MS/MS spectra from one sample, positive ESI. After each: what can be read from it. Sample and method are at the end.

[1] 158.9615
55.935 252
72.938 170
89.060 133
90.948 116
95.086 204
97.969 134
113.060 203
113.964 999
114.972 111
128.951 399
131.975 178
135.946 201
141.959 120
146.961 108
Likely inorganic or metal-containing ion. Retention time: 8.4 min.

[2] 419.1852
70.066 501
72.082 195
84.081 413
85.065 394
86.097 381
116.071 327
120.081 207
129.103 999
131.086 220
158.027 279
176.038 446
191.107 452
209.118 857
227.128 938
Formula candidates: C18H31N2O7S+ (score 0.55, explains 94%). Assuming C18H31N2O7S+: main product ions: 227.128 C12H19O4+, 209.118 C12H17O3+, 191.107 C12H15O2+, 176.038 C6H10NO3S+, 158.027 C6H8NO2S+, 131.086 C10H11+, 129.103 C6H13N2O+, 120.081 C8H10N+, 116.071 C5H10NO2+, 86.097 C5H12N+, 85.065 C5H9O+, 84.081 C5H10N+, 72.082 C4H10N+, 70.066 C4H8N+. Retention time: 8.3 min.

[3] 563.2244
84.081 772 C5H10N+
128.071 254 C6H10NO2+
130.087 999 C6H12NO2+
138.055 216 C7H8NO2+
147.113 175 C6H15N2O2+
239.070 156 C15H11O3+
269.081 297 C16H13O4+
293.081 215 C18H13O4+
297.076 156 C17H13O5+
321.076 167
323.092 221 C19H15O5+
335.092 183
351.087 156
353.103 141 C20H17O6+
Ion C27H35N2O11+, likely [M+H]+ of C27H34N2O11; structure open. Retention time: 8.3 min.

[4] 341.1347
69.034 74 C4H5O+
70.066 147 C4H8N+
72.082 91 C4H10N+
81.034 161 C5H5O+
84.081 133 C5H10N+
86.097 132 C5H12N+
99.045 111 C5H7O2+
110.072 69
116.071 115 C5H10NO2+
207.077 999 C10H11N2O3+
208.082 57
305.114 58 C15H17N2O5+ (2 H2O lost)
323.124 589 C15H19N2O6+ (H2O lost)
341.135 116 C15H21N2O7+ (precursor)
Ion formula probably C15H21N2O7+. Retention time: 8.4 min.
Chance of each structure for C15H20N2O7 [M+H]+: 12% Cc1cc2[nH]c(=O)c(=O)n(CC(O)C(O)C(O)CO)c2cc1CO (in silico); 88% something else

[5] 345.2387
70.066 172 C4H8N+
72.082 127 C4H10N+
84.081 609 C5H10N+
86.097 230 C5H12N+
98.097 405 C6H12N+
110.072 60
116.071 132 C5H10NO2+
128.071 177 C6H10NO2+
129.103 65 C6H13N2O+
130.087 160 C6H12NO2+
142.087 513 C7H12NO2+
159.113 999 C7H15N2O2+
250.144 121 C14H20NO3+ (C3H13NO2 lost)
345.239 326 C17H33N2O5+ (precursor)
Ion C17H33N2O5+, likely [M+H]+ of C17H32N2O5; structure open. This scan alone may not settle the call. Retention time: 8.4 min.

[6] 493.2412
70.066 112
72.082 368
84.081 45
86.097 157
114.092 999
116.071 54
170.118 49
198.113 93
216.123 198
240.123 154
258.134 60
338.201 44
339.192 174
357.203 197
Low-mass fragments fit 116.071 C5H10NO2+, 86.097 C5H12N+, 72.082 C4H10N+, 70.066 C4H8N+. Retention time: 8.3 min.

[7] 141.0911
56.943 171
57.034 246 C3H5O+ (C5H8O lost)
67.055 427 C5H7+ (C3H6O2 lost)
71.050 200 C4H7O+ (C4H6O lost)
72.938 187
79.055 187 C6H7+ (C2H6O2 lost)
81.071 690 C6H9+ (C2H4O2 lost)
95.050 282 C6H7O+ (C2H6O lost)
95.086 999 C7H11+ (CH2O2 lost)
97.065 189 C6H9O+ (C2H4O lost)
113.964 726
123.081 314 C8H11O+ (H2O lost)
123.117 204
141.091 306 C8H13O2+ (precursor)
Ion C8H13O2+, likely [M+H]+ of C8H12O2; structure open. Retention time: 8.4 min.

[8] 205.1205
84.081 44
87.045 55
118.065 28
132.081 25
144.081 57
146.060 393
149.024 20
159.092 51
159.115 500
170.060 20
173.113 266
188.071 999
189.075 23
Ion formula probably C9H13N6+. May be an in-source fragment. Much of the strong signal is not assigned to this ion. Retention time: 8.4 min.

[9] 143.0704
55.055 803 C4H7+ (C3H4O3 lost)
69.071 827 C5H9+ (C2H2O3 lost)
71.050 329 C4H7O+ (C3H4O2 lost)
79.055 190 C6H7+ (CH2O2 + H2O lost)
80.940 245
83.050 210 C5H7O+ (C2H4O2 lost)
83.086 862
84.960 515
85.065 230 C5H9O+ (C2H2O2 lost)
97.065 767 C6H9O+ (CH2O2 lost)
97.102 999
107.086 308
125.060 259 C7H9O2+ (H2O lost)
125.096 452
Ion C7H11O3+, likely [M+H]+ of C7H10O3; structure open. Retention time: 8.5 min.

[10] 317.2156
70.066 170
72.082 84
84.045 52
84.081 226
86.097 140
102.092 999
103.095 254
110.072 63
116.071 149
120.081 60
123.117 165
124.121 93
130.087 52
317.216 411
Ion C16H30NO5+, likely [M+H]+ of C16H29NO5; structure open. What was isolated is the M+1 isotope of that ion. Retention time: 8.4 min.

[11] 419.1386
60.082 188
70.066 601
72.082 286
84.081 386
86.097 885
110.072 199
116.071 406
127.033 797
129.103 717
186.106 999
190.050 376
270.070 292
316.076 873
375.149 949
Losses from the precursor: CO2 to 375.149. Low-mass fragments fit 116.071 C5H10NO2+, 86.097 C5H12N+, 84.081 C5H10N+, 72.082 C4H10N+, 70.066 C4H8N+, 60.082 C3H10N+. Formula candidates: C19H23N4O5S+ (score 0.23, explains 97%). Retention time: 8.4 min.

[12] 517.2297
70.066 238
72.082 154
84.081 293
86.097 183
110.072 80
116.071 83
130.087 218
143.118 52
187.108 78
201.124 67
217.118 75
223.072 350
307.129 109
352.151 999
Low-mass fragments fit 116.071 C5H10NO2+, 86.097 C5H12N+, 84.081 C5H10N+, 72.082 C4H10N+, 70.066 C4H8N+. Retention time: 8.4 min.

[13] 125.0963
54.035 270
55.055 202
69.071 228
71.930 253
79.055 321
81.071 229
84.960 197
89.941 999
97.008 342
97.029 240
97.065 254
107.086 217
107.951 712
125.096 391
Ion formula probably C8H13O+. Much of the strong signal is not assigned to this ion. Retention time: 8.4 min.

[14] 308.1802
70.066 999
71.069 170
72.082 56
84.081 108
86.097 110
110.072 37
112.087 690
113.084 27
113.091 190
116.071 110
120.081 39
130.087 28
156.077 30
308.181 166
Low-mass fragments fit 116.071 C5H10NO2+, 86.097 C5H12N+, 84.081 C5H10N+, 72.082 C4H10N+, 70.066 C4H8N+. Retention time: 8.4 min.

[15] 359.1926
70.066 410 C4H8N+
72.082 275 C4H10N+
84.081 469 C5H10N+
86.097 999 C5H12N+
88.040 193 C3H6NO2+
116.071 411 C5H10NO2+
129.103 388 C6H13N2O+
130.087 227 C6H12NO2+
147.113 276 C6H15N2O2+
183.113 125 C9H15N2O2+
187.145 143 C9H19N2O2+
201.124 821 C9H17N2O3+
215.140 131 C10H19N2O3+
260.197 190 C12H26N3O3+ (C3HNO3 lost)
Ion formula probably C15H27N4O6+. Retention time: 8.4 min.
Chance of each structure for C15H26N4O6 [M+H]+: 14% Asp-Lys-Pro, NCCCCC(NC(=O)C(N)CC(=O)O)C(=O)N1CCCC1C(=O)O; 9% prolylaspartyllysine, NCCCCC(NC(=O)C(CC(=O)O)NC(=O)C1CCCN1)C(=O)O; 77% something else

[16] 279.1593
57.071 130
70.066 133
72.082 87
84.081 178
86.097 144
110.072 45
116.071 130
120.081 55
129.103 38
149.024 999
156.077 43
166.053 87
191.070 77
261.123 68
Low-mass fragments fit 120.081 C8H10N+, 116.071 C5H10NO2+, 86.097 C5H12N+, 84.081 C5H10N+, 72.082 C4H10N+, 70.066 C4H8N+, 57.071 C4H9+. Retention time: 8.5 min.

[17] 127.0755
55.055 37
57.034 67 C3H5O+ (C4H6O lost)
57.071 54 C4H9+ (C3H2O2 lost)
67.055 268 C5H7+ (C2H4O2 lost)
69.071 248 C5H9+ (C2H2O2 lost)
71.050 123 C4H7O+ (C3H4O lost)
79.055 70 C6H7+ (CH4O2 lost)
81.071 323 C6H9+ (CH2O2 lost)
83.050 34
85.065 115 C5H9O+ (C2H2O lost)
109.029 56
109.065 113 C7H9O+ (H2O lost)
109.102 999
127.076 76 C7H11O2+ (precursor)
Ion C7H11O2+, likely [M+H]+ of C7H10O2; structure open. Retention time: 8.3 min.

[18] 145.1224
55.055 237 C4H7+ (C4H10O2 lost)
57.034 225 C3H5O+ (C5H12O lost)
57.071 310 C4H9+ (C4H8O2 lost)
71.050 357 C4H7O+ (C4H10O lost)
81.071 473 C6H9+ (C2H8O2 lost)
85.029 461
85.065 350 C5H9O+ (C3H8O lost)
89.060 534
99.045 214
99.081 415 C6H11O+ (C2H6O lost)
109.102 268 C8H13+ (2 H2O lost)
121.966 999
127.076 326
127.112 249 C8H15O+ (H2O lost)
Ion C8H17O2+, likely [M+H]+ of C8H16O2; structure open. Retention time: 8.4 min.
Chance of each structure for C8H16O2 [M+H]+: 25% octanoate, CCCCCCCC(=O)O; 5% 5-Methylheptanoic acid, CCC(C)CCCC(=O)O; 70% something else

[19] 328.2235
70.066 264 C4H8N+
72.082 352 C4H10N+
84.081 146 C5H10N+
86.097 450 C5H12N+
98.985 81
110.072 87 C5H8N3+
116.071 999 C5H10NO2+
129.103 49 C6H13N2O+
130.086 37
156.077 35
185.165 530 C10H21N2O+
196.134 153 C11H18NO2+
213.160 260 C11H21N2O2+
215.139 48 C10H19N2O3+
Tentatively Leu-Val-Pro, CC(C)CC(N)C(=O)NC(C(=O)N1CCCC1C(=O)O)C(C)C or a related isomer (C16H29N3O4, [M+H]+). Class: Carboxylic acids and derivatives. Retention time: 8.3 min.
Chance of each structure for C16H29N3O4 [M+H]+: 10% Ile-Val-Pro, CCC(C)C(N)C(=O)NC(C(=O)N1CCCC1C(=O)O)C(C)C; 8% Val-Ile-Pro, CCC(C)C(NC(=O)C(N)C(C)C)C(=O)N1CCCC1C(=O)O; 6% Leu-Val-Pro, CC(C)CC(N)C(=O)NC(C(=O)N1CCCC1C(=O)O)C(C)C; 4% Val-Leu-Pro, CC(C)CC(NC(=O)C(N)C(C)C)C(=O)N1CCCC1C(=O)O; 72% something else

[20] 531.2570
84.081 287 C5H10N+
86.097 240 C5H12N+
116.071 181 C5H10NO2+
129.103 999 C6H13N2O+
159.092 254 C10H11N2+
170.060 290 C11H8NO+
198.124 148 C9H16N3O2+
201.124 201 C9H17N2O3+
213.124 142 C10H17N2O3+
216.135 507 C9H18N3O3+
217.082 294 C8H13N2O5+
299.103 253 C16H15N2O4+
310.177 156 C15H24N3O4+
531.257 402 C25H35N6O7+ (precursor)
Ion formula probably C25H35N6O7+. Retention time: 8.4 min.
Chance of each structure for C25H34N6O7 [M+H]+: 13% NCCCCC1NC(=O)C(CO)NC(=O)C(CCC(=O)O)NC(=O)C(Cc2c[nH]c3ccccc23)NC1=O (in silico); 87% something else

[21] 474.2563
70.066 634 C4H8N+
72.082 999 C4H10N+
84.081 352 C5H10N+
86.097 879 C5H12N+
102.055 342 C4H8NO2+
115.051 431 C4H7N2O2+
116.071 304 C5H10NO2+
129.103 370 C6H13N2O+
157.097 443 C7H13N2O2+
159.077 348 C6H11N2O3+
187.072 670 C7H11N2O4+
214.119 519 C9H16N3O3+
243.134 437 C11H19N2O4+
244.093 496 C9H14N3O5+
Ion formula probably C20H36N5O8+. Retention time: 8.5 min.

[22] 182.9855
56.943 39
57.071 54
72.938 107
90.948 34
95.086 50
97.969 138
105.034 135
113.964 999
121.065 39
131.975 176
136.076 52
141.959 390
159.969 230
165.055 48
Likely inorganic or metal-containing ion. Retention time: 8.4 min.

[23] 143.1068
55.055 784 C4H7+ (C4H8O2 lost)
69.071 877 C5H9+ (C3H6O2 lost)
71.050 306 C4H7O+ (C4H8O lost)
83.086 839 C6H11+ (C2H4O2 lost)
84.960 423
85.065 207 C5H9O+ (C3H6O lost)
97.065 770 C6H9O+ (C2H6O lost)
97.102 999 C7H13+ (CH2O2 lost)
107.086 292 C8H11+ (2 H2O lost)
120.024 216
125.060 296
125.071 233
125.096 470 C8H13O+ (H2O lost)
143.107 288 C8H15O2+ (precursor)
Ion C8H15O2+, likely [M+H]+ of C8H14O2; structure open. Retention time: 8.4 min.

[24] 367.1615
70.066 120 C4H8N+
72.082 72 C4H10N+
84.081 126 C5H10N+
86.097 137 C5H12N+
110.072 40
116.071 86 C5H10NO2+
120.081 41 C8H10N+
129.103 44 C6H13N2O+
130.087 54 C6H12NO2+
147.092 50 C9H11N2+
201.124 37
281.150 999 C14H21N2O4+ (C2H2N2O2 lost)
324.156 75 C15H22N3O5+ (HNCO lost)
350.135 242 C16H20N3O6+ (NH3 lost)
Ion formula probably C16H23N4O6+. Retention time: 8.4 min.

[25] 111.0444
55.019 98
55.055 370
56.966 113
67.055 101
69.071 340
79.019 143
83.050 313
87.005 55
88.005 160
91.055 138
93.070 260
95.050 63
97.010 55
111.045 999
Ion formula probably C6H7O2+. May be an in-source fragment. Retention time: 8.4 min.

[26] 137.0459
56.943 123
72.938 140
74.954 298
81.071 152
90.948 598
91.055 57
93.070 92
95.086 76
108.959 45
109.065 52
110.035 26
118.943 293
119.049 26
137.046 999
Ion formula probably C5H5N4O+. Much of the strong signal is not assigned to this ion. Retention time: 8.3 min.

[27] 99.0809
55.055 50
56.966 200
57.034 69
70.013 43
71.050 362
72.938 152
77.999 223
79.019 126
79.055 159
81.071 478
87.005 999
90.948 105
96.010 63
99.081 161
Composition C6H11O+; not identified further. Much of the strong signal is not assigned to this ion. Retention time: 8.4 min.

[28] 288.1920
69.071 67 C5H9+
70.066 170 C4H8N+
72.082 125 C4H10N+
84.081 260 C5H10N+
86.097 999 C5H12N+
110.072 47 C5H8N3+
116.071 158 C5H10NO2+
118.087 58 C5H12NO2+
120.081 47 C8H10N+
129.102 99 C6H13N2O+
130.087 50 C6H12NO2+
143.118 71 C7H15N2O+
171.113 121 C8H15N2O2+
175.108 138 C7H15N2O3+
Tentatively Ile-Gly-Val, CCC(C)C(N)C(=O)NCC(=O)NC(C(=O)O)C(C)C or a related isomer (C13H25N3O4, [M+H]+). Class: Polypeptides. Retention time: 8.4 min.
Chance of each structure for C13H25N3O4 [M+H]+: 53% Ile-Gly-Val, CCC(C)C(N)C(=O)NCC(=O)NC(C(=O)O)C(C)C; 6% Leu-Gly-Val, CC(C)CC(N)C(=O)NCC(=O)NC(C(=O)O)C(C)C; 41% something else

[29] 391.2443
70.066 119 C4H8N+
72.082 145 C4H10N+
74.061 152 C3H8NO+
84.081 470 C5H10N+
86.097 136 C5H12N+
110.072 185
130.086 681 C6H12NO2+
149.024 324 C8H5O3+
173.129 111 C8H17N2O2+
184.134 185 C10H18NO2+
262.165 174 C12H24NO5+
331.223 300 C16H31N2O5+ (C2H4O2 lost)
373.234 96 C18H33N2O6+ (H2O lost)
391.244 999 C18H35N2O7+ (precursor)
Ion C18H35N2O7+, likely [M+H]+ of C18H34N2O7; structure open. Class: Carboxylic acids and derivatives. This scan alone may not settle the call. Retention time: 8.4 min.

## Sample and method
Sample origin: Mus musculus
Mass spectrometer: Q-Exactive
Study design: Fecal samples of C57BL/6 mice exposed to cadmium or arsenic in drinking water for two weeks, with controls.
Run details: material: feces; method: nanoLC Q-Exactive positive DDA; time: 2 weeks exposure; strain: C57BL/6; medium: drinking water
Dataset: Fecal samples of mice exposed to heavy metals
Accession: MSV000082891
